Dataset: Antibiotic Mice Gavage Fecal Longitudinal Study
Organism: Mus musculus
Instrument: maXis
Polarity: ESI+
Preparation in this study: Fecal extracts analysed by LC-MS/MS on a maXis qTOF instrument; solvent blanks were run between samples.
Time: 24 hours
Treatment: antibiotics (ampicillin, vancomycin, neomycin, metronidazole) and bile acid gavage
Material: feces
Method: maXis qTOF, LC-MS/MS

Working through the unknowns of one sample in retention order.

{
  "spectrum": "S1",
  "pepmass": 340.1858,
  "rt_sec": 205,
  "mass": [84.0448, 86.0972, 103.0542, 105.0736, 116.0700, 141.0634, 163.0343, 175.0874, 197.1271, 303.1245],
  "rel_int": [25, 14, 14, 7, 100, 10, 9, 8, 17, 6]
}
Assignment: Best ion formula, uncertain: C16H26N3O5+.
Structure candidates for C16H25N3O5 [M+H]+, most likely first: CC(C)CC(NC(=O)C1CCC(=O)N1)C(=O)N1CCCC1C(=O)O 0.21 | CCC(C)C(NC(=O)C1CCC(=O)N1)C(=O)N1CCCC1C(=O)O 0.20 | CC=C(NC=O)C(=O)NC(CC(C)C)C(=O)N1CCCC1C(=O)O (in silico) 0.03 | not listed 0.56
Fragment ions: 197.1271 = C10H17N2O2+ | 163.0343 = C4H7N2O5+ | 116.0700 = C5H10NO2+ | 103.0542 = C8H7+ | 84.0448 = C4H6NO+

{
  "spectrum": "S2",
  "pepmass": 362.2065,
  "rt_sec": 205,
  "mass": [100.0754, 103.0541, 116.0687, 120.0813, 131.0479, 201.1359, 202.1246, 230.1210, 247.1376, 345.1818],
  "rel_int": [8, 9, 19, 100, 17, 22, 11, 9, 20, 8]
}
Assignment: C19H28N3O4+; most likely C19H27N3O4 as [M+H]+. No structure assigned. A better scan would help confirm this.
Structure candidates for C19H27N3O4 [M+H]+, most likely first: Phe-Val-Pro, CC(C)C(NC(=O)C(N)Cc1ccccc1)C(=O)N1CCCC1C(=O)O 0.23 | Val-Phe-Pro, CC(C)C(N)C(=O)NC(Cc1ccccc1)C(=O)N1CCCC1C(=O)O 0.07 | not listed 0.70
Fragment ions: 131.0479 = C9H7O+ | 120.0813 = C8H10N+ | 103.0541 = C8H7+ | 100.0754 = C5H10NO+

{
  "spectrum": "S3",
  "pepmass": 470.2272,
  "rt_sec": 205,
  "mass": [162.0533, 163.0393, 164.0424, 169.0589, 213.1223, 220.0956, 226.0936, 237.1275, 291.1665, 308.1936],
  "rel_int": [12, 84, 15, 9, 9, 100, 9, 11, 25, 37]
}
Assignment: [M+H]+ of C25H31N3O6; a weak lead is Di-caffeoyl-spermidine, O=C(C=Cc1ccc(O)c(O)c1)NCCCCNCCCNC(=O)C=Cc1ccc(O)c(O)c1 or something close to it.
Structure candidates for C25H31N3O6 [M+H]+, most likely first: Di-caffeoyl-spermidine, O=C(C=Cc1ccc(O)c(O)c1)NCCCCNCCCNC(=O)C=Cc1ccc(O)c(O)c1 0.24 | not listed 0.76
Fragment ions: 237.1275 = C17H17O+ | 220.0956 = C12H14NO3+ | 213.1223 = C10H17N2O3+ | 163.0393 = C9H7O3+

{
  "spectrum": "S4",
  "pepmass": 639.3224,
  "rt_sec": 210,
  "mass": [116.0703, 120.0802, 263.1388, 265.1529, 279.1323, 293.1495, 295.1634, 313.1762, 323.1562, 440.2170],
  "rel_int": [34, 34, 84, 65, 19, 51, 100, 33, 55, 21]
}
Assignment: Best ion formula, uncertain: C30H47N4O11+.
Structure candidates for C30H46N4O11 [M+H]+, most likely first: CC(C)CC(NC(=O)C(NCC(=O)C(O)C(O)C(O)CO)C(C)O)C(=O)NC(Cc1ccccc1)C(=O)N1CCCC1C(=O)O (in silico) 0.14 | not listed 0.86
Fragment ions: 440.2170 = C26H32O6+• | 313.1762 = C15H25N2O5+ | 295.1634 = C15H23N2O4+ | 293.1495 = C15H21N2O4+ | 279.1323 = C14H19N2O4+ | 265.1529 = C14H21N2O3+ | 263.1388 = C14H19N2O3+ | 120.0802 = C8H10N+ | 116.0703 = C5H10NO2+

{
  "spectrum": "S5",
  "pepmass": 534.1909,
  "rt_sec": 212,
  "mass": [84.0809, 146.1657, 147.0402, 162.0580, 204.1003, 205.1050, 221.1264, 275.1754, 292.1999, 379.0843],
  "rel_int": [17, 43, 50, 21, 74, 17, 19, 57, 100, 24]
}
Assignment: C25H32N3O8S+; most likely C25H31N3O8S as [M+H]+. No structure assigned. A better scan would help confirm this.
Structure candidates for C25H31N3O8S [M+H]+, most likely first: O=C(C=Cc1ccc(O)cc1)NCCCCNCCCNC(=O)C=Cc1ccc(O)c(OS(=O)(=O)O)c1 (in silico) 0.09 | O=C(C=Cc1ccc(O)cc1)NCCCCNCCCNC(=O)C=Cc1ccc(OS(=O)(=O)O)c(O)c1 (in silico) 0.04 | not listed 0.87
Fragment ions: 379.0843 = C18H19O7S+ | 292.1999 = C16H26N3O2+ | 275.1754 = C16H23N2O2+ | 221.1264 = C12H17N2O2+ | 204.1003 = C12H14NO2+ | 162.0580 = C6H12NO2S+ | 147.0402 = C4H7N2O4+ | 84.0809 = C5H10N+

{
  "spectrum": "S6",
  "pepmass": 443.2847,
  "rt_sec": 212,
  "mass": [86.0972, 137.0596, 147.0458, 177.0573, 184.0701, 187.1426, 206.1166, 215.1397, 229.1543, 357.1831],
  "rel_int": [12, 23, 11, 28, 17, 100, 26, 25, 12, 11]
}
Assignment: Best ion formula, uncertain: C21H39N4O6+.
Fragment ions: 229.1543 = C11H21N2O3+ | 215.1397 = C13H17N3+• | 206.1166 = C12H16NO2+ | 187.1426 = C9H19N2O2+ | 184.0701 = C7H10N3O3+ | 177.0573 = C13H7N+• | 137.0596 = C8H9O2+

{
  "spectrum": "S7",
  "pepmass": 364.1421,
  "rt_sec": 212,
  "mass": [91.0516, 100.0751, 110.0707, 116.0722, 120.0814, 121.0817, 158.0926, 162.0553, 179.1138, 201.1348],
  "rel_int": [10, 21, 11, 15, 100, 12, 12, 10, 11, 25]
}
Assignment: Fragments with one fitting formula: 110.0707 C5H8N3+. No confident formula. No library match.

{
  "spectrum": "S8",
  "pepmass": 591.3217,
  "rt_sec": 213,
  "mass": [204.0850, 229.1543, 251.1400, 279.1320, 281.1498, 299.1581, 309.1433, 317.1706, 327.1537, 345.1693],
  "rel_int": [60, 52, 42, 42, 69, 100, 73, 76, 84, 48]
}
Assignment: C26H47N4O11+; most likely C26H46N4O11 as [M+H]+. No structure assigned.
Fragment ions: 327.1537 = C15H23N2O6+ | 317.1706 = C14H25N2O6+ | 309.1433 = C15H21N2O5+ | 299.1581 = C14H23N2O5+ | 281.1498 = C14H21N2O4+ | 279.1320 = C14H19N2O4+ | 251.1400 = C16H17N3+• | 229.1543 = C11H21N2O3+ | 204.0850 = C8H14NO5+
